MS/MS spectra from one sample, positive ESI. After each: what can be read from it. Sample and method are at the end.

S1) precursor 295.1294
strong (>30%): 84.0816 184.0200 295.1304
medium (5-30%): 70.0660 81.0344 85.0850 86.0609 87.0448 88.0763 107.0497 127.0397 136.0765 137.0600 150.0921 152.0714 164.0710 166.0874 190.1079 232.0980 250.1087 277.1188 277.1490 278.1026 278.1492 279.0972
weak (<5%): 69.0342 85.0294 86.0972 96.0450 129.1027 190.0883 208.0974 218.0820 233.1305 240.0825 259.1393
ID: Tentative composition C14H19N2O5+. A better scan would help confirm this. (p = 0.75). RT 2.1 min.
Peak formulas, by exact mass: 69.0342 C4H5O+ | 70.0660 C4H8N+ | 81.0344 C5H5O+ | 84.0816 C5H10N+ | 85.0294 C4H5O2+ | 86.0609 C4H8NO+ | 86.0972 C5H12N+ | 87.0448 C4H7O2+ | 88.0763 C4H10NO+ | 96.0450 C5H6NO+ | 107.0497 C7H7O+ | 127.0397 C6H7O3+ | 129.1027 C6H13N2O+ | 136.0765 C8H10NO+ | 137.0600 C8H9O2+ | 150.0921 C9H12NO+ | 152.0714 C8H10NO2+ | 164.0710 C9H10NO2+ | 166.0874 C9H12NO2+ | 190.0883 C11H12NO2+ | 190.1079 C8H16NO4+ | 208.0974 C11H14NO3+ (loss of C3H5NO2) | 218.0820 C12H12NO3+ (loss of C2H7NO2) | 232.0980 C13H14NO3+ (loss of CH5NO2) | 233.1305 C13H17N2O2+ (loss of CH2O3) | 250.1087 C13H16NO4+ (loss of CH3NO) | 295.1304 C14H19N2O5+ precursor

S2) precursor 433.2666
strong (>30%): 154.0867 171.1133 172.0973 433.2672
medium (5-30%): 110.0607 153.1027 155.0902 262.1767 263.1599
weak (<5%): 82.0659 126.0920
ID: Tentative composition C19H37N4O7+. (p = 0.53). RT 2.2 min.
Peak formulas, by exact mass: 82.0659 C5H8N+ | 110.0607 C6H8NO+ | 126.0920 C7H12NO+ | 153.1027 C8H13N2O+ | 154.0867 C8H12NO2+ | 171.1133 C8H15N2O2+ | 172.0973 C8H14NO3+ | 262.1767 C11H24N3O4+ | 433.2672 C19H37N4O7+ precursor

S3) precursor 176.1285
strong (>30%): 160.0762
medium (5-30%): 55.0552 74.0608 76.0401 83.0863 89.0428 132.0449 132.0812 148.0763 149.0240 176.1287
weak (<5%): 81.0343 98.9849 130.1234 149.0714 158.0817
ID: C8H18NO3+; most likely C8H17NO3 as [M+H]+. No structure assigned. Some main peaks are unassigned, so the spectrum may be mixed. RT 2.2 min.

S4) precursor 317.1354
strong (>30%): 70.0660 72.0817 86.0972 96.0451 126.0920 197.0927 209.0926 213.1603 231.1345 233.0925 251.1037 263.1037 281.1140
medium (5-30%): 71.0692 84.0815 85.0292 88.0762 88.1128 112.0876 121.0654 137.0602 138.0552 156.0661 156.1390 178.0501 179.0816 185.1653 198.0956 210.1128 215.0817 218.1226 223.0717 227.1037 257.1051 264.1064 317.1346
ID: Mass differences fit 3 H2O to 263.1037, C3H2O3 to 231.1345. Low-mass fragments fit 156.1390 C9H18NO+, 156.0661 C7H10NO3+, 126.0920 C7H12NO+, 121.0654 C8H9O+, 112.0876 C5H10N3+, 96.0451 C5H6NO+, 88.1128 C5H14N+, 88.0762 C4H10NO+, 86.0972 C5H12N+, 85.0292 C4H5O2+, 84.0815 C5H10N+. Commonly read as 86.0972 (leucine or isoleucine immonium), 84.0815 (lysine or pipecolate immonium), though other structures fit. Formula: undetermined. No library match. RT 2.1 min.

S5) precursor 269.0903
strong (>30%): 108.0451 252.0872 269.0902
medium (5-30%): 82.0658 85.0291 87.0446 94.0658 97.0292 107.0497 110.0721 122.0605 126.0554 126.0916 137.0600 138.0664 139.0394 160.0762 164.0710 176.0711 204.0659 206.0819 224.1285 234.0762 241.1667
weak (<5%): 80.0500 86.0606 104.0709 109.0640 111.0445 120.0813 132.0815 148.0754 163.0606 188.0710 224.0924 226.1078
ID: Low-mass fragments fit 160.0762 C10H10NO+, 139.0394 C7H7O3+, 132.0815 C9H10N+, 126.0916 C7H12NO+, 126.0554 C6H8NO2+, 122.0605 C7H8NO+, 120.0813 C8H10N+, 111.0445 C6H7O2+, 110.0721 C5H8N3+, 108.0451 C6H6NO+, 107.0497 C7H7O+, 104.0709 C4H10NO2+, 97.0292 C5H5O2+, 94.0658 C6H8N+, 87.0446 C4H7O2+, 86.0606 C4H8NO+, 85.0291 C4H5O2+, 82.0658 C5H8N+, 80.0500 C5H6N+. Commonly read as 110.0721 (histidine immonium), though other structures fit. Formula: undetermined. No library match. RT 2.1 min.

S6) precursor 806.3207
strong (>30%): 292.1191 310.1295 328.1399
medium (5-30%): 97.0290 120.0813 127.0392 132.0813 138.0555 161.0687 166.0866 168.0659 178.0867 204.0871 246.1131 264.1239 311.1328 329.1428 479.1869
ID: Low-mass fragments fit 138.0555 C7H8NO2+, 132.0813 C9H10N+, 127.0392 C6H7O3+, 120.0813 C8H10N+, 97.0290 C5H5O2+. Commonly read as 120.0813 (phenylalanine immonium), though other structures fit. Formula: undetermined. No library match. RT 2.1 min.

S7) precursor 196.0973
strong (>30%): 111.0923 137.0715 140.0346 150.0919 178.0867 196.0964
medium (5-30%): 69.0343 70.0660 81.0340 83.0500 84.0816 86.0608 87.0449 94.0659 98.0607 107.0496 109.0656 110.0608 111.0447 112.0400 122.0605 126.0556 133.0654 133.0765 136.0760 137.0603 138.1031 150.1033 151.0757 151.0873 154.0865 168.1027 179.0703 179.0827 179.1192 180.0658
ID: Mass differences fit H2O to 178.0867, CH2O2 to 150.0919, C4H8 to 140.0346, C2H4O2 to 136.0760. Low-mass fragments fit 151.0873 C8H11N2O+, 150.1033 C8H12N3+, 150.0919 C9H12NO+, 140.0346 C6H6NO3+, 138.1031 C7H12N3+, 137.0715 C7H9N2O+, 136.0760 C8H10NO+, 133.0765 C8H9N2+, 126.0556 C6H8NO2+, 122.0605 C7H8NO+, 112.0400 C5H6NO2+, 111.0447 C6H7O2+, 110.0608 C6H8NO+, 109.0656 C7H9O+, 107.0496 C7H7O+, 98.0607 C5H8NO+, 94.0659 C6H8N+, 87.0449 C4H7O2+, 86.0608 C4H8NO+, 84.0816 C5H10N+, 83.0500 C5H7O+, 81.0340 C5H5O+, 70.0660 C4H8N+, 69.0343 C4H5O+. Commonly read as 136.0760 (tyrosine immonium), though other structures fit. Formula: undetermined. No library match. RT 2.1 min.

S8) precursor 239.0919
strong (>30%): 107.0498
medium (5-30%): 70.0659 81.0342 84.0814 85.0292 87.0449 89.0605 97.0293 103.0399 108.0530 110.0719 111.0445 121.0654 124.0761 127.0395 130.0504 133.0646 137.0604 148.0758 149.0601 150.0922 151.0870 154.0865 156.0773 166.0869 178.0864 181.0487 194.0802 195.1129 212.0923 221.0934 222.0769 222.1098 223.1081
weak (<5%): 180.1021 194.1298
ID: Tentative composition C12H15O5+. (p = 0.86). RT 2.1 min.
Peak formulas, by exact mass: 81.0342 C5H5O+ | 85.0292 C4H5O2+ | 87.0449 C4H7O2+ | 89.0605 C4H9O2+ | 97.0293 C5H5O2+ | 103.0399 C4H7O3+ | 107.0498 C7H7O+ | 111.0445 C6H7O2+ | 121.0654 C8H9O+ | 127.0395 C6H7O3+ | 133.0646 C9H9O+ | 137.0604 C8H9O2+ | 149.0601 C9H9O2+ (loss of C3H6O3)

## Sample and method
Sample origin: Cyrtopodium glutiniferum
MS platform: Q Exactive Plus
Preparation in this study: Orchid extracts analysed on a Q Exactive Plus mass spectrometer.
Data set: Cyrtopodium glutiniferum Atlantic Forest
